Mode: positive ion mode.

Spectrum(Id="F1", PrecursorMz=605.3169, Charge="1+", Mz=[70.065, 86.097, 72.081, 110.071, 129.102, 84.045, 120.081, 84.081, 171.149, 101.071, 136.076, 201.123, 215.139, 159.092, 74.060, 197.128, 229.155, 156.077, 102.055, 173.129, 159.077, 187.144, 87.055, 169.097, 87.100, 244.130, 187.072, 56.050, 183.150, 104.053, 55.055, 88.039, 129.066, 187.108, 185.165, 199.144], relInt=[100.00, 94.24, 71.83, 28.76, 21.70, 15.34, 14.89, 14.87, 11.47, 11.22, 10.21, 10.06, 9.68, 8.37, 8.33, 8.07, 8.00, 7.90, 7.54, 7.54, 7.35, 6.76, 6.48, 6.45, 6.41, 6.08, 5.50, 5.38, 5.18, 4.85, 4.51, 4.43, 4.34, 4.30, 4.28, 4.25], assignment=["C4H8N+", "C5H12N+", "C4H10N+", "C5H8N3+", "", "C4H6NO+", "C8H10N+", "C5H10N+", "C9H19N2O+", "C4H9N2O+", "C8H10NO+", "C9H17N2O3+", "C10H19N2O3+", "C10H11N2+", "C3H8NO+", "C10H17N2O2+", "C11H21N2O3+", "C6H10N3O2+", "C4H8NO2+", "C8H17N2O2+", "C6H11N2O3+", "C9H19N2O2+", "C3H7N2O+", "C8H13N2O2+", "", "C10H18N3O4+", "", "C3H6N+", "C10H19N2O+", "", "C4H7+", "C3H6NO2+", "C5H9N2O2+", "C8H15N2O3+", "C10H21N2O+", "C10H19N2O2+"])
Annotation: Tentative composition C25H45N6O11+. This scan alone may not settle the call. (p = 0.60). Eluted at 2.9 min.

Spectrum(Id="F2", PrecursorMz=736.3470, Charge="1+", Mz=[86.096, 72.081, 70.065, 120.081, 329.146, 214.118, 129.102, 84.081, 84.045, 230.077, 101.071, 110.071, 136.076, 295.128, 87.055, 169.097, 201.124, 343.163, 102.055, 320.161, 127.087, 215.139, 87.100, 155.082, 233.166, 320.125, 104.053, 183.149, 414.235, 157.133, 442.231, 187.144, 183.113, 74.060, 201.087, 121.084], relInt=[100.00, 98.24, 86.67, 70.21, 60.06, 22.07, 18.74, 16.04, 14.28, 14.14, 12.79, 12.45, 11.60, 10.95, 10.46, 9.91, 9.87, 9.53, 9.28, 9.28, 8.67, 8.54, 5.20, 5.01, 4.97, 4.94, 4.87, 4.78, 4.75, 4.71, 4.48, 4.47, 4.44, 4.11, 4.03, 3.97], assignment=["C5H12N+", "C4H10N+", "C4H8N+", "C8H10N+", "", "C9H16N3O3+", "", "C5H10N+", "C4H6NO+", "C8H12N3O5+", "C4H9N2O+", "C5H8N3+", "C8H10NO+", "C14H19N2O5+", "C3H7N2O+", "C8H13N2O2+", "C9H17N2O3+", "C14H23N4O6+", "C4H8NO2+", "C16H22N3O4+", "C6H11N2O+", "C10H19N2O3+", "", "C7H11N2O2+", "C14H21N2O+", "", "", "C10H19N2O+", "", "C8H17N2O+", "C19H32N5O7+", "C9H19N2O2+", "C9H15N2O2+", "C3H8NO+", "", ""])
Annotation: Tentative composition C33H50N7O12+. (p = 0.72). Eluted at 3.0 min.
Possible structures for C33H49N7O12 [M+H]+ (probability): CCC(C)C(NC(=O)C(CC(=O)O)NC(=O)C(CC(N)=O)NC(=O)C(N)C(C)C)C(=O)NC(Cc1ccccc1)C(=O)NC(CCC(=O)O)C(=O)O (in silico) 10%; none of these 90%

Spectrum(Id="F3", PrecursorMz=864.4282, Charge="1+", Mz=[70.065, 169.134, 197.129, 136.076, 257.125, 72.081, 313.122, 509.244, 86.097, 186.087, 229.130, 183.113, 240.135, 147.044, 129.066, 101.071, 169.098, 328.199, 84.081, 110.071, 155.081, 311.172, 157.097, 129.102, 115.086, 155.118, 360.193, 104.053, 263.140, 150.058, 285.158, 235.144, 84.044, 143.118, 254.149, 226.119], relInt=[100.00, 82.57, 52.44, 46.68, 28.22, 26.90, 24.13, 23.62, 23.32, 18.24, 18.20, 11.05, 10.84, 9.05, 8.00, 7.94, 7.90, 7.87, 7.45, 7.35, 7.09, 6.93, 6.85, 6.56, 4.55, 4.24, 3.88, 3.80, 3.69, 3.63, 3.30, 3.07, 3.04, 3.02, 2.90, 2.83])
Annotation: Fragments with one fitting formula: 169.134 C9H17N2O+, 169.098 C8H13N2O2+, 157.097 C7H13N2O2+, 155.081 C7H11N2O2+, 136.076 C8H10NO+, 129.066 C5H9N2O2+, 110.071 C5H8N3+, 101.071 C4H9N2O+, 86.097 C5H12N+, 84.081 C5H10N+, 72.081 C4H10N+, 70.065 C4H8N+. Often a marker: 136.076 (tyrosine immonium), 86.097 (leucine or isoleucine immonium), 70.065 (proline immonium); isomers are possible. Formula: undetermined. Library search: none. Eluted at 2.9 min.

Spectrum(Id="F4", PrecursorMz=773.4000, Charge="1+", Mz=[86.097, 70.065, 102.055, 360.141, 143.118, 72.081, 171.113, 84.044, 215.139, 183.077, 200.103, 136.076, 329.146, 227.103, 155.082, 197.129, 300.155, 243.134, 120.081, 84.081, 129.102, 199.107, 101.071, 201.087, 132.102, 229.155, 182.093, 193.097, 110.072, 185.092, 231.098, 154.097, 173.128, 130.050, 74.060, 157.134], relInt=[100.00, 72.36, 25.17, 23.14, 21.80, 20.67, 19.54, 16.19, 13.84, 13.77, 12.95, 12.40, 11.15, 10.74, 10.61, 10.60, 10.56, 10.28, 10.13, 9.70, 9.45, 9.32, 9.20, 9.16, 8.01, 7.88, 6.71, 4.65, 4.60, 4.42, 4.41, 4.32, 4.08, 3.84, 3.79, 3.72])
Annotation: Fragments with one fitting formula: 171.113 C8H15N2O2+, 155.082 C7H11N2O2+, 143.118 C7H15N2O+, 136.076 C8H10NO+, 132.102 C6H14NO2+, 120.081 C8H10N+, 102.055 C4H8NO2+, 101.071 C4H9N2O+, 86.097 C5H12N+, 84.081 C5H10N+, 84.044 C4H6NO+, 72.081 C4H10N+, 70.065 C4H8N+. Often a marker: 86.097 (leucine or isoleucine immonium), 84.044 (glutamate or glutamine fragment), 70.065 (proline immonium); isomers are possible. Formula: undetermined. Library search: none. Eluted at 2.9 min.

Spectrum(Id="F5", PrecursorMz=636.3700, Charge="1+", Mz=[86.097, 70.065, 120.081, 636.371, 72.081, 110.071, 523.285, 424.217, 129.102, 84.044, 84.081, 101.071, 353.180, 243.133, 230.077, 102.055, 215.139, 136.076, 242.150, 378.211, 477.280, 74.060, 104.053, 201.123, 87.055, 377.147, 88.039, 276.136, 56.050, 87.100, 307.175, 251.150, 115.087, 165.102, 143.118, 202.083], relInt=[100.00, 66.36, 60.16, 57.81, 44.85, 29.59, 25.07, 21.95, 21.74, 21.36, 15.84, 14.75, 13.54, 12.32, 12.10, 11.88, 10.79, 10.77, 10.69, 9.66, 9.51, 9.17, 8.95, 8.81, 7.40, 7.00, 6.95, 6.52, 6.45, 6.03, 5.82, 5.48, 5.47, 5.21, 5.18, 4.97], assignment=["C5H12N+", "C4H8N+", "C8H10N+", "C28H51N7NaO8+ (precursor)", "C4H10N+", "C5H8N3+", "C22H40N6NaO7+ (loss of C6H11NO)", "", "", "C4H6NO+", "C5H10N+", "C4H9N2O+", "", "", "", "C4H8NO2+", "C10H19N2O3+", "C8H10NO+", "C11H20N3O3+", "", "C21H38N6NaO5+ (loss of C7H13NO3)", "C3H8NO+", "", "C9H17N2O3+", "C3H7N2O+", "", "C3H6NO2+", "", "C3H6N+", "", "", "", "C5H11N2O+", "C9H13N2O+", "C7H15N2O+", "C7H12N3O4+"])
Annotation: [M+Na]+ of C28H51N7O8; a weak lead is CCC(C)C(NC(=O)C(NC(=O)C(C)NC(=O)C(C)N)C(C)C)C(=O)NC(CCC(N)=O)C(=O)NC(CC(C)C)C(=O)O or something close to it. Likely class: Carboxylic acids and derivatives. This ion alone may not settle the call. (p = 0.51). Eluted at 3.0 min.

Spectrum(Id="F6", PrecursorMz=336.1916, Charge="1+", Mz=[143.118, 86.097, 120.081, 166.086, 171.113, 70.065, 72.081, 177.102, 84.081, 146.060, 144.122, 84.044, 121.084, 129.102, 87.100], relInt=[100.00, 70.51, 51.12, 31.37, 13.53, 11.11, 4.99, 4.32, 3.77, 2.97, 2.64, 2.48, 2.28, 2.19, 2.05], assignment=["C7H15N2O+ (loss of C10H11NO3)", "C5H12N+", "C8H10N+", "C9H12NO2+ (loss of C8H14N2O2)", "C8H15N2O2+ (loss of C9H11NO2)", "C4H8N+", "C4H10N+", "C10H13N2O+ (loss of C7H13NO3)", "", "", "", "", "", "", ""])
Annotation: [M+H]+ of C17H25N3O4; a weak lead is Gly-Leu-Phe, CC(C)CC(NC(=O)CN)C(=O)NC(Cc1ccccc1)C(=O)O or something close to it. (p = 0.52). Eluted at 3.0 min.
Possible structures for C17H25N3O4 [M+H]+ (probability): Gly-Ile-Phe, CCC(C)C(NC(=O)CN)C(=O)NC(Cc1ccccc1)C(=O)O 22%; Gly-Leu-Phe, CC(C)CC(NC(=O)CN)C(=O)NC(Cc1ccccc1)C(=O)O 19%; none of these 59%

Spectrum(Id="F7", PrecursorMz=536.3084, Charge="1+", Mz=[86.097, 120.081, 70.065, 101.071, 72.081, 84.045, 233.165, 276.133, 197.129, 261.160, 277.117, 215.139, 166.086, 129.102, 159.077, 110.071, 102.055, 225.123, 84.081, 231.114, 353.183, 136.076, 205.119, 129.066, 536.305, 83.061, 118.086, 242.150, 131.082, 332.198, 201.124, 294.144, 56.050, 87.055, 143.118, 169.098], relInt=[100.00, 70.12, 51.46, 51.27, 36.43, 34.77, 29.39, 20.74, 19.08, 19.03, 18.21, 16.36, 15.67, 14.56, 13.98, 13.10, 12.93, 12.25, 11.27, 10.60, 9.88, 9.13, 8.75, 7.92, 6.82, 6.65, 6.33, 6.13, 5.68, 5.33, 5.08, 5.01, 4.53, 4.44, 4.02, 3.96], assignment=["C5H12N+", "C8H10N+", "C4H8N+", "C4H9N2O+", "C4H10N+", "C4H6NO+", "C14H21N2O+", "", "C10H17N2O2+", "C15H21N2O2+", "", "C10H19N2O3+", "C9H12NO2+", "", "C6H11N2O3+", "C5H8N3+", "C4H8NO2+", "C11H17N2O3+", "C5H10N+", "C13H15N2O2+", "", "C8H10NO+", "C8H17N2O4+", "C5H9N2O2+", "C26H42N5O7+ (precursor)", "C4H7N2+", "C5H12NO2+", "C11H20N3O3+", "C5H11N2O2+", "C18H26N3O3+", "C9H17N2O3+", "C14H20N3O4+", "C3H6N+", "C3H7N2O+", "C7H15N2O+", ""])
Annotation: Likely formula C26H41N5O7 ([M+H]+, ion C26H42N5O7+). Likely class: Carboxylic acids and derivatives. This scan alone may not settle the call. (p = 0.83). Eluted at 3.0 min.

Spectrum(Id="F8", PrecursorMz=738.3434, Charge="1+", Mz=[70.065, 86.097, 120.081, 72.081, 129.102, 110.071, 84.081, 136.076, 84.045, 173.128, 738.344, 102.055, 87.055, 101.071, 263.140, 215.140, 225.099, 183.150, 169.133, 143.118, 147.077, 56.050, 201.123, 226.120, 60.045, 260.105, 159.092, 171.112, 104.053, 363.166, 130.050, 98.060, 155.081, 124.040, 187.071, 126.055], relInt=[100.00, 72.75, 29.52, 27.27, 26.68, 25.78, 20.73, 18.68, 18.42, 9.45, 9.12, 6.15, 5.94, 5.69, 5.62, 5.36, 5.33, 5.03, 4.70, 4.65, 4.64, 4.49, 4.05, 3.68, 3.67, 3.59, 3.46, 3.40, 3.31, 3.23, 3.18, 3.13, 3.09, 2.98, 2.97, 2.82], assignment=["C4H8N+", "C5H12N+", "C8H10N+", "C4H10N+", "", "C5H8N3+", "C5H10N+", "C8H10NO+", "C4H6NO+", "C8H17N2O2+", "C34H49N7NaO10+ (precursor)", "C4H8NO2+", "C3H7N2O+", "C4H9N2O+", "C14H19N2O3+", "", "C9H13N4O3+", "C10H19N2O+", "C9H17N2O+", "C7H15N2O+", "", "C3H6N+", "C9H17N2O3+", "", "", "", "", "", "", "", "", "", "", "", "", ""])
Annotation: Tentative composition C34H49N7NaO10+. This ion alone may not settle the call. (p = 0.78). Eluted at 2.9 min.

Spectrum(Id="F9", PrecursorMz=835.4234, Charge="1+", Mz=[173.129, 201.124, 173.092, 145.097, 284.160, 72.081, 104.053, 74.060, 247.075, 355.198, 70.065, 86.097, 187.108, 302.170, 419.158, 318.113, 101.071, 183.113, 175.090, 127.087, 373.209, 203.085, 84.045, 56.050, 217.155, 215.104, 298.140, 129.102, 120.081, 346.143, 227.140, 259.111, 155.082, 486.239, 219.080, 254.150], relInt=[100.00, 66.36, 52.64, 42.29, 38.26, 37.16, 35.64, 25.78, 21.84, 21.70, 20.32, 20.32, 20.03, 18.47, 16.13, 15.42, 14.25, 14.12, 13.33, 10.89, 10.77, 10.26, 8.47, 8.13, 7.86, 7.54, 7.50, 7.39, 7.08, 6.46, 6.36, 6.29, 5.73, 5.69, 5.48, 4.96], assignment=["C8H17N2O2+", "C9H17N2O3+", "C7H13N2O3+", "C6H13N2O2+", "C13H22N3O4+", "C4H10N+", "C4H10NS+", "C3H8NO+", "", "", "C4H8N+", "C5H12N+", "C8H15N2O3+", "C13H24N3O5+", "", "", "C4H9N2O+", "C9H15N2O2+", "C7H15N2OS+", "C6H11N2O+", "", "", "C4H6NO+", "C3H6N+", "C10H21N2O3+", "", "C13H20N3O5+", "", "C8H10N+", "", "", "", "C7H11N2O2+", "", "", "C12H20N3O3+"])
Annotation: Tentative composition C35H63N8O13S+. (p = 0.57). Eluted at 3.1 min.
Possible structures for C35H62N8O13S [M+H]+ (probability): CSCCC(NC(=O)C(C)NC(=O)C(NC(=O)C(NC(=O)C(N)C(C)O)C(C)C)C(C)O)C(=O)NC(CC(=O)O)C(=O)NC(C(=O)NC(C(=O)O)C(C)C)C(C)C (in silico) 13%; none of these 87%

Spectrum(Id="F10", PrecursorMz=870.4520, Charge="1+", Mz=[70.065, 86.097, 169.134, 213.087, 72.081, 197.129, 272.160, 228.134, 398.167, 467.262, 143.118, 580.344, 240.135, 270.108, 287.134, 171.113, 183.113, 282.182, 185.092, 200.140, 254.150, 186.088, 129.102, 285.156, 581.349, 368.191, 120.081, 269.123, 255.110, 327.204, 84.045, 101.071, 87.100, 110.071, 313.223, 209.128], relInt=[100.00, 96.83, 32.91, 29.35, 29.25, 28.86, 28.56, 20.76, 20.09, 18.13, 17.99, 15.60, 15.50, 15.14, 15.03, 14.55, 13.73, 11.41, 11.15, 10.82, 10.77, 10.61, 10.57, 10.09, 9.49, 8.56, 8.21, 7.92, 7.70, 7.59, 7.29, 7.03, 6.86, 6.82, 6.59, 6.58], assignment=["C4H8N+", "C5H12N+", "C9H17N2O+", "C9H13N2O4+", "C4H10N+", "C10H17N2O2+", "C12H22N3O4+", "C10H18N3O3+", "", "", "C7H15N2O+", "", "C11H18N3O3+", "", "", "C8H15N2O2+", "C9H15N2O2+", "C14H24N3O3+", "C8H13N2O3+", "C9H18N3O2+", "C12H20N3O3+", "C7H12N3O3+", "", "", "", "C15H30NO9+", "C8H10N+", "C10H21O8+", "", "", "C4H6NO+", "C4H9N2O+", "", "C5H8N3+", "", "C11H17N2O2+"])
Annotation: Tentative composition C38H64N9O14+. (p = 0.58). Eluted at 3.0 min.

Spectrum(Id="F11", PrecursorMz=468.2492, Charge="1+", Mz=[177.055, 204.102, 234.113, 147.044, 468.249, 292.202, 72.081, 86.097, 322.212, 145.028, 70.065, 120.081, 275.175, 221.129, 129.102, 305.185, 84.081, 110.071, 274.192, 203.118, 304.202, 74.060, 233.129, 251.139, 451.224, 84.045, 248.128, 102.055, 129.138, 120.066, 178.058, 233.165, 293.205, 235.116, 155.118, 218.119], relInt=[100.00, 59.81, 48.32, 46.66, 43.02, 39.04, 37.99, 35.86, 32.35, 24.01, 22.60, 12.13, 11.38, 9.43, 9.21, 8.89, 7.72, 6.02, 5.28, 5.05, 5.00, 4.78, 4.76, 4.57, 4.05, 4.03, 3.70, 3.63, 3.57, 3.55, 3.47, 3.38, 3.16, 3.13, 3.04, 2.95], assignment=["C10H9O3+", "C12H14NO2+", "C13H16NO3+", "C9H7O2+", "C26H34N3O5+ (precursor)", "C16H26N3O2+ (loss of C10H8O3)", "C4H10N+", "C5H12N+", "C17H28N3O3+ (loss of C9H6O2)", "C9H5O2+", "C4H8N+", "C8H10N+", "C16H23N2O2+ (loss of C10H11NO3)", "C12H17N2O2+", "", "C17H25N2O3+ (loss of C9H9NO2)", "C5H10N+", "C5H8N3+", "C16H24N3O+ (loss of C10H10O4)", "C12H15N2O+", "C17H26N3O2+ (loss of C9H8O3)", "C3H8NO+", "C13H17N2O2+", "C13H19N2O3+", "C26H31N2O5+ (loss of NH3)", "C4H6NO+", "", "", "", "", "", "", "", "", "", ""])
Annotation: [M+H]+ of C26H33N3O5; a weak lead is COc1cc(C=CC(=O)N(CCCCN)CCCNC(=O)C=Cc2ccc(O)cc2)ccc1O or something close to it. (p = 0.52). Eluted at 3.0 min.
Possible structures for C26H33N3O5 [M+H]+ (probability): COc1cc(C=CC(=O)N(CCCCN)CCCNC(=O)C=Cc2ccc(O)cc2)ccc1O 24%; COc1cc(C=CC(=O)NCCCCNCCCNC(=O)C=Cc2ccc(O)cc2)ccc1O 8%; COc1cc(C=CC(=O)NCCCCN(CCCN)C(=O)C=Cc2ccc(O)cc2)ccc1O 3%; none of these 65%

Spectrum(Id="F12", PrecursorMz=1029.5063, Charge="1+", Mz=[251.121, 120.081, 70.065, 104.053, 279.116, 129.102, 446.261, 248.160, 206.100, 147.113, 181.097, 288.135, 171.113, 84.081, 230.150, 282.145, 199.108, 350.154, 130.086, 349.208, 428.253, 359.195, 159.077, 219.113, 56.050, 306.145, 132.081, 74.060, 185.092, 212.139, 419.176, 86.097, 207.113, 191.118, 187.108, 217.135], relInt=[100.00, 81.69, 76.66, 48.17, 42.53, 42.14, 34.64, 33.57, 32.15, 31.25, 28.32, 24.94, 23.05, 21.12, 20.56, 17.92, 16.97, 16.75, 13.85, 13.33, 10.34, 10.29, 9.97, 9.65, 9.21, 9.21, 8.64, 8.54, 8.33, 6.95, 6.85, 6.53, 6.48, 6.45, 6.38, 6.31], assignment=["", "C8H10N+", "C4H8N+", "C4H10NS+", "", "", "", "C10H22N3O4+", "", "C6H15N2O2+", "", "", "C8H15N2O2+", "C5H10N+", "C10H20N3O3+", "", "", "", "C6H12NO2+", "C14H29N4O6+", "", "", "C6H11N2O3+", "", "C3H6N+", "", "C9H10N+", "C3H8NO+", "", "", "", "C5H12N+", "", "C11H15N2O+", "C8H15N2O3+", ""])
Annotation: Tentative composition C48H73N10O13S+. (p = 0.72). Eluted at 2.9 min.
Possible structures for C48H72N10O13S [M+H]+ (probability): CSCCC(N)C(=O)NC(Cc1ccccc1)C(=O)NC(C)C(=O)NC(CO)C(=O)NC(Cc1ccccc1)C(=O)N1CCCC1C(=O)NC(C(=O)NC(C(=O)NC(CCCCN)C(=O)O)C(C)O)C(C)O (in silico) 12%; none of these 88%

Spectrum(Id="F13", PrecursorMz=797.4520, Charge="1+", Mz=[212.103, 72.081, 70.065, 471.256, 86.097, 214.119, 147.077, 325.187, 260.160, 184.108, 167.082, 200.139, 130.050, 280.165, 186.124, 228.134, 472.260, 87.055, 183.113, 297.191, 169.097, 299.207, 327.203, 213.107, 229.131, 110.072, 115.087, 213.087, 283.176, 454.229, 282.181, 195.076, 120.081, 101.071, 311.170, 521.273], relInt=[100.00, 66.16, 54.35, 46.22, 39.72, 31.45, 28.08, 25.66, 17.91, 12.83, 10.65, 10.33, 8.15, 6.76, 6.00, 5.31, 5.15, 4.83, 4.77, 4.77, 4.67, 4.05, 3.91, 3.85, 3.71, 3.66, 3.65, 3.47, 3.35, 3.10, 2.97, 2.89, 2.85, 2.81, 2.64, 2.47], assignment=["C9H14N3O3+", "C4H10N+", "C4H8N+", "", "C5H12N+", "C9H16N3O3+", "C5H11N2O3+", "", "C11H22N3O4+", "C8H14N3O2+", "C8H11N2O2+", "C9H18N3O2+", "C5H8NO3+", "C14H22N3O3+", "C8H16N3O2+", "C10H18N3O3+", "", "C3H7N2O+", "C9H15N2O2+", "", "C8H13N2O2+", "C14H27N4O3+", "", "", "", "", "", "", "", "", "", "", "", "", "", ""])
Annotation: Likely formula C35H60N10O11 ([M+H]+, ion C35H61N10O11+). Likely class: Polypeptides. (p = 0.77). Eluted at 3.0 min.

Spectrum(Id="F14", PrecursorMz=415.2923, Charge="1+", Mz=[86.097, 143.118, 72.081, 171.113, 245.186, 70.065, 284.197, 185.165, 132.102, 199.180, 84.081, 213.159, 157.134, 185.129, 87.100, 239.175, 129.102, 120.081, 110.071], relInt=[100.00, 32.52, 26.27, 26.00, 23.75, 8.56, 5.11, 4.84, 4.28, 3.37, 3.09, 3.05, 2.94, 2.92, 2.84, 2.66, 2.65, 2.36, 2.06], assignment=["C5H12N+", "C7H15N2O+", "C4H10N+", "C8H15N2O2+", "C12H25N2O3+ (loss of C8H14N2O2)", "C4H8N+", "C14H26N3O3+ (loss of C6H13NO2)", "C10H21N2O+", "C6H14NO2+", "", "", "", "", "", "", "", "", "", ""])
Annotation: [M+H]+ of C20H38N4O5; a weak lead is CC(C)CC(NC(=O)C(CC(C)C)NC(=O)C(NC(=O)C(C)N)C(C)C)C(=O)O or something close to it. Likely class: Polypeptides. (p = 0.51). Eluted at 3.0 min.

Spectrum(Id="F15", PrecursorMz=378.2391, Charge="1+", Mz=[86.097, 185.165, 72.081, 120.081, 213.160, 70.065, 233.165, 110.071, 166.086, 219.150, 265.155, 87.100, 186.169, 84.081, 69.070], relInt=[100.00, 55.22, 38.35, 31.15, 16.53, 10.68, 10.44, 5.67, 4.54, 3.26, 2.67, 2.44, 2.40, 2.31, 2.18], assignment=["C5H12N+", "C10H21N2O+ (loss of C10H11NO3)", "C4H10N+", "C8H10N+", "C11H21N2O2+ (loss of C9H11NO2)", "C4H8N+", "C14H21N2O+ (loss of C6H11NO3)", "C5H8N3+", "C9H12NO2+", "", "", "", "", "", ""])
Annotation: [M+H]+ of C20H31N3O4; a weak lead is Val-Ile-Phe, CCC(C)C(NC(=O)C(N)C(C)C)C(=O)NC(Cc1ccccc1)C(=O)O or something close to it. Likely class: Polypeptides. (p = 0.52). Eluted at 3.0 min.
Possible structures for C20H31N3O4 [M+H]+ (probability): Val-Leu-Phe, CC(C)CC(NC(=O)C(N)C(C)C)C(=O)NC(Cc1ccccc1)C(=O)O 19%; Val-Ile-Phe, CCC(C)C(NC(=O)C(N)C(C)C)C(=O)NC(Cc1ccccc1)C(=O)O 8%; none of these 73%

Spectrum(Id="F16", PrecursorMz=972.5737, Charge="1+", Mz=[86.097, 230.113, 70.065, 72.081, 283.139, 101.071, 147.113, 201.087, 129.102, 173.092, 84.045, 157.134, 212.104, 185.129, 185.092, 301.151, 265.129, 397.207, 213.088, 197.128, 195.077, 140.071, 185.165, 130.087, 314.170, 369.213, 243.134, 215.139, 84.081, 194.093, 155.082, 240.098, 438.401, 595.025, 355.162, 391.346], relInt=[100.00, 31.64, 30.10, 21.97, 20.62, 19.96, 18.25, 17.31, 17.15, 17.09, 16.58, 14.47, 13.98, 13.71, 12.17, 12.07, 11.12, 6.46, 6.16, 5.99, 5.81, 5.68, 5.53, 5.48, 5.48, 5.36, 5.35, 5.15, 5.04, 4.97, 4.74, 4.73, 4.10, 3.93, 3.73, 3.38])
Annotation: Fragments with one fitting formula: 173.092 C7H13N2O3+, 157.134 C8H17N2O+, 147.113 C6H15N2O2+, 140.071 C7H10NO2+, 130.087 C6H12NO2+, 101.071 C4H9N2O+, 86.097 C5H12N+, 84.081 C5H10N+, 84.045 C4H6NO+, 72.081 C4H10N+, 70.065 C4H8N+. Often a marker: 86.097 (leucine or isoleucine immonium), 84.045 (glutamate or glutamine fragment), 70.065 (proline immonium); isomers are possible. Formula: undetermined. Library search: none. Eluted at 3.0 min.

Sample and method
Organism or sample type: Mus musculus
Instrument: Q Exactive
Sample: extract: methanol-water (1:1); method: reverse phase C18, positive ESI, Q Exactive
Dataset: ABX 3D Mouse Plates 1-16
